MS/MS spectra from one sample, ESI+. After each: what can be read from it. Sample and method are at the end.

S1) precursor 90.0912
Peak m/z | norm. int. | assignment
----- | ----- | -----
70.0653 | 161 | 
72.0811 | 1000 | C4H10N+
90.0917 | 524 | precursor
-> Tentatively Dimethylethanolamine, CN(C)CCO or a related isomer (C4H11NO, [M+H]+). (p = 0.52). Observed at 1508 s. CE 53.
Chance of each structure for C4H11NO [M+H]+: Dimethylethanolamine, CN(C)CCO: 0.45 | something else: 0.55

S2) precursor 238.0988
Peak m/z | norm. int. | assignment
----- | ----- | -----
71.9817 | 42 | 
83.0586 | 49 | 
89.0390 | 121 | C7H5+
115.0545 | 77 | C9H7+
116.0625 | 76 | 
125.0158 | 1000 | C7H6Cl+
128.0627 | 106 | C10H8+•
128.9875 | 42 | 
179.0632 | 49 | C11H12Cl+
207.0578 | 56 | C12H12ClO+
220.0899 | 110 | C13H15ClN+
238.1001 | 150 | precursor
-> [M+H]+ of C13H16ClNO; probably Ketamine, CNC1(c2ccccc2Cl)CCCCC1=O or a near isomer. (p = 0.87). Observed at 1899 s. CE 53.
Chance of each structure for C13H16ClNO [M+H]+: Ketamine, CNC1(c2ccccc2Cl)CCCCC1=O: 0.44 | 2-(4-chlorophenyl)-2-(methylamino)cyclohexan-1-one, CNC1(c2ccc(Cl)cc2)CCCCC1=O: 0.04 | something else: 0.52

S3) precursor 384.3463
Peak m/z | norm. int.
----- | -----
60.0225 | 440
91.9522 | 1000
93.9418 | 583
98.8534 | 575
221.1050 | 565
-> Best ion formula, uncertain: C23H46NO3+. Some main peaks are unassigned, so the spectrum may be mixed. Observed at 1918 s. CE 53.

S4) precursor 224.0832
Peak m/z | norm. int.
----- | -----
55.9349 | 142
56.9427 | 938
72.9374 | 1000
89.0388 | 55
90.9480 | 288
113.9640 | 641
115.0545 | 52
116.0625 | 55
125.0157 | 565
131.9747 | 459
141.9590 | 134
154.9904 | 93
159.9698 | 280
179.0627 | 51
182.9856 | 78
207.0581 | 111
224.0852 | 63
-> Losses from the precursor: NH3 to 207.0581. Observed at 1360 s. CE 53.

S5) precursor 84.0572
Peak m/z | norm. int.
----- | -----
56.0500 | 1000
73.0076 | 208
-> Best ion formula, uncertain: C3H6N3+. The spectrum may be mixed. Observed at 1396 s. CE 53.

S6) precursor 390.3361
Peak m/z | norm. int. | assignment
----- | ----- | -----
55.0184 | 1000 | C3H3O+
57.8995 | 412 | 
67.0544 | 478 | C5H7+
76.1021 | 464 | 
91.0548 | 776 | C7H7+
91.9504 | 878 | 
95.0493 | 607 | C6H7O+
148.8196 | 435 | 
308.8657 | 504 | 
-> Best ion formula, uncertain: C25H44NO2+. (p = 0.81). Observed at 1706 s. CE 53.
Chance of each structure: N-benzyl-12-hydroxyoctadecanamide, CCCCCCC(O)CCCCCCCCCCC(=O)NCc1ccccc1 as [M+H]+: 0.05 | benzyl-dimethyl-(2-oxo-2-tetradecoxyethyl)azanium, CCCCCCCCCCCCCCOC(=O)C[N+](C)(C)Cc1ccccc1 as [M]+: 0.05 | CCCCCC(O)CCCCCCCCCCCC(=O)NCc1ccccc1 as [M+H]+ (in silico): 0.04 | something else: 0.86

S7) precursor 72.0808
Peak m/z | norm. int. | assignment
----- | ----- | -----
55.0548 | 17 | C4H7+
57.0578 | 13 | 
72.0811 | 1000 | precursor
-> C4H10N+; most likely C4H9N as [M+H]+. No structure assigned. This scan alone may not settle the call. (p = 0.85). Observed at 1290 s. CE 53.
Chance of each structure: Pyrrolidine, C1CCNC1 as [M+H]+: 0.38 | 1-amino-2-methylpropan-2-ol, CC(C)(O)CN as [M+H-H2O]+: 0.05 | something else: 0.57

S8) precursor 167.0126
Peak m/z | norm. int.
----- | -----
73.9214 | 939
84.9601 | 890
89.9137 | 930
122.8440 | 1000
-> Likely inorganic or metal-containing ion. (p = 0.65). Observed at 1502 s. CE 53.

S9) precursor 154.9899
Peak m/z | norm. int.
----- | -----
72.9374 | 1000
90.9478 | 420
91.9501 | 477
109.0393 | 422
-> Likely inorganic or metal-containing ion. (p = 0.65). Observed at 1472 s. CE 53.

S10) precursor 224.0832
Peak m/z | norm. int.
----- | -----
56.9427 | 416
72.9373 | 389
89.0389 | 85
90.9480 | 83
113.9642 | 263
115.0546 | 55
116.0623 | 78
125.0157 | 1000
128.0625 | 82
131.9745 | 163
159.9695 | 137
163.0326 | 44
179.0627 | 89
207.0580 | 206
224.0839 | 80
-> Composition C12H15ClNO+; not identified further. Some main peaks are unassigned, so the spectrum may be mixed. Observed at 1337 s. CE 53.

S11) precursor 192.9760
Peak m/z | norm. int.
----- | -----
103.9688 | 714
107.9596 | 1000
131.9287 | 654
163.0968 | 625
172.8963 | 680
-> Likely inorganic or metal-containing ion. (p = 0.65). Observed at 1453 s. CE 53.

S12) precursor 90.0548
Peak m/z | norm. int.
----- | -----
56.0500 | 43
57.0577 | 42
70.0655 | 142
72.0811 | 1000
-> Composition C3H8NO2+; not identified further. Some main peaks are unassigned, so the spectrum may be mixed. The spectrum may be mixed. Observed at 1331 s. CE 53.

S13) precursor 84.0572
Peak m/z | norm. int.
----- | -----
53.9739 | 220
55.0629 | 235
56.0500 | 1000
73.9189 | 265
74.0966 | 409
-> Unassigned. The spectrum may be mixed. Observed at 1722 s. CE 53.

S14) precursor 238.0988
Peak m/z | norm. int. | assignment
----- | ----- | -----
89.0388 | 109 | C7H5+
102.1371 | 44 | 
115.0547 | 106 | C9H7+
116.0627 | 42 | 
125.0157 | 1000 | C7H6Cl+ chlorobenzyl
128.0623 | 140 | C10H8+•
129.0700 | 109 | C10H9+
154.0788 | 61 | 
163.0314 | 63 | C10H8Cl+
179.0628 | 72 | C11H12Cl+
207.0557 | 46 | 
220.0896 | 103 | C13H15ClN+
238.0998 | 212 | precursor
-> [M+H]+ of C13H16ClNO, probably Ketamine, CNC1(c2ccccc2Cl)CCCCC1=O. Likely class: Benzene and substituted derivatives. (p = 0.84). Observed at 1815 s. CE 53.
Chance of each structure for C13H16ClNO [M+H]+: Ketamine, CNC1(c2ccccc2Cl)CCCCC1=O: 0.84 | 1-(2-chlorophenyl)-2-methyliminocyclohexan-1-ol, CN=C1CCCCC1(O)c1ccccc1Cl: 0.04 | something else: 0.12

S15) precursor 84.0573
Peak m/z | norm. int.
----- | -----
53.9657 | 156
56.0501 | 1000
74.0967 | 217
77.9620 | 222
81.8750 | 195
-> Not annotated. The spectrum may be mixed. Observed at 1945 s. CE 53.

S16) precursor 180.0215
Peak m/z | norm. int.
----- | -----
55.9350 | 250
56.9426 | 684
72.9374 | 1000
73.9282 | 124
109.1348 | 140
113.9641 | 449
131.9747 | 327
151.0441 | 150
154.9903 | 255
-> Likely inorganic or metal-containing ion. (p = 0.80). Observed at 1642 s. CE 53.

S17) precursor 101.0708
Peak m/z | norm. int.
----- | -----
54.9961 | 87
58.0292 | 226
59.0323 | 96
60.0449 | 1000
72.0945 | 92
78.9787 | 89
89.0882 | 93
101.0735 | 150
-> Candidate ion formulas, none certain: C4H9N2O+ 0.24. The spectrum may be mixed. Observed at 1857 s. CE 53.

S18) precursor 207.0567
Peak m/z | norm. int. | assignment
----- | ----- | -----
61.9073 | 51 | 
65.9259 | 179 | 
67.0546 | 80 | C5H7+
91.9505 | 68 | 
95.0495 | 153 | C6H7O+
99.0001 | 72 | C5H4Cl+
102.0465 | 67 | 
115.0546 | 157 | C9H7+
116.0623 | 119 | C9H8+•
125.0156 | 1000 | C7H6Cl+
128.0623 | 122 | C10H8+•
129.0702 | 126 | C10H9+
141.0105 | 73 | C7H6ClO+
160.9837 | 53 | 
165.0108 | 132 | C9H6ClO+
172.1031 | 61 | 
207.0573 | 135 | precursor
-> Composition C12H12ClO+; not identified further. This scan alone may not settle the call. (p = 0.97). Observed at 1459 s. CE 53.

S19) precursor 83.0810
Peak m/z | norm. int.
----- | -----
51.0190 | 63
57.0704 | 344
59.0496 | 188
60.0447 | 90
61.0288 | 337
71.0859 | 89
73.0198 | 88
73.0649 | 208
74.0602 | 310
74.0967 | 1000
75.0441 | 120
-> Unknown. The spectrum may be mixed. Observed at 1780 s. CE 53.

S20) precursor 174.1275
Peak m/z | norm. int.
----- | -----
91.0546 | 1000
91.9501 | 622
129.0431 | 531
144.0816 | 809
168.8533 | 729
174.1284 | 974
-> C12H16N+; most likely C12H15N as [M+H]+. No structure assigned. Observed at 1889 s. CE 53.

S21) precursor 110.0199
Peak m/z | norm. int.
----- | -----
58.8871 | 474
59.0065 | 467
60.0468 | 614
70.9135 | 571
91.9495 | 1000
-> Likely inorganic or metal-containing ion. (p = 0.65). Observed at 1682 s. CE 53.

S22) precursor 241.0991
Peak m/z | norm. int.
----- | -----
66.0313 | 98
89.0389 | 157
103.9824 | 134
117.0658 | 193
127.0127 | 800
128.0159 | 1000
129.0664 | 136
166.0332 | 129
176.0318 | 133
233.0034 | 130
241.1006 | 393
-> Unknown. Observed at 1321 s. CE 53.

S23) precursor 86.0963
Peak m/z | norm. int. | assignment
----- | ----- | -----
56.0501 | 477 | C3H6N+
58.0656 | 127 | C3H8N+
70.0654 | 74 | C4H8N+
71.0733 | 1000 | 
80.9844 | 62 | 
86.0966 | 712 | precursor
-> Composition C5H12N+; not identified further. This scan alone may not settle the call. (p = 0.98). Observed at 1652 s. CE 53.

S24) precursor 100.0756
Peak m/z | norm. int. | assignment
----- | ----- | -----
58.0292 | 112 | C2H4NO+
59.0325 | 44 | 
60.0449 | 1000 | C2H6NO+
-> Composition C5H10NO+; not identified further. (p = 1.00). Observed at 1691 s. CE 53.

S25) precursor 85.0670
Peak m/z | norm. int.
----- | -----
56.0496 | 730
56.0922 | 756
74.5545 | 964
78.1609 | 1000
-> Composition C4H7N2+; not identified further. The selected precursor is its M+2 isotope peak. Observed at 1709 s. CE 53.

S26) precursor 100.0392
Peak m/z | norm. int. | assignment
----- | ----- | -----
56.0500 | 41 | C3H6N+
58.0292 | 1000 | C2H4NO+
69.0338 | 288 | 
82.0651 | 60 | 
98.0604 | 95 | 
-> Best ion formula, uncertain: C4H6NO2+. (p = 0.63) The spectrum may be mixed. Observed at 1851 s. CE 53.

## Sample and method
Sample origin: Rattus norvegicus
Instrument: Thermo Q Exactive Orbitrap
Time: 3 weeks treatment
Dose: 15 mg/kg/day
Treatment: fluoxetine
Health: control (group housed)
Material: serum
Sample metadata: group: Control
Data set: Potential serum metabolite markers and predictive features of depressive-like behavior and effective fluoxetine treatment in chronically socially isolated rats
